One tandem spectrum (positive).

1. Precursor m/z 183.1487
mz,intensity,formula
57.071,3,
69.071,3,C5H9+
72.938,17,
73.040,14,C2H5N2O+
81.071,4,C6H9+
84.081,18,C5H10N+ loss of C5H9NO
85.065,3,
86.097,2,
88.932,3,
90.948,8,
95.086,8,C7H11+ loss of C3H8N2O
97.969,4,
98.985,2,
105.034,11,
106.943,2,
107.960,4,
109.101,4,C8H13+ loss of C2H6N2O
111.117,4,C8H15+ loss of C2H4N2O
113.072,3,C5H9N2O+ loss of C5H10
113.964,39,
119.085,3,C9H11+ loss of CH8N2O
123.081,14,C8H11O+ loss of C2H8N2
127.087,7,C6H11N2O+ loss of C4H8
130.967,2,
131.974,6,
132.959,3,
137.096,5,C9H13O+ loss of CH6N2
138.127,2,
140.144,72,C9H18N+ loss of HNCO
141.147,3,
141.959,27,
148.977,3,
159.970,16,
165.091,4,
173.985,3,
183.150,100,C10H19N2O+ (precursor)
Result: Ion C10H19N2O+, likely [M+H]+ of C10H18N2O; structure open. (p = 0.81). Observed at 679 s. Collision energy 30.

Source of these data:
Organism: Homo sapiens
MS platform: Agilent 6545 QTOF
This injection: material: breast cancer cells; extract: 80% methanol; genotype: control (empty vector); strain: MDA-MB-231; chromatography: Reversed phase; Agilent InfityLab Poroshell 120 SB-C18 (100 x 2.1mm, 2.7um)
Study: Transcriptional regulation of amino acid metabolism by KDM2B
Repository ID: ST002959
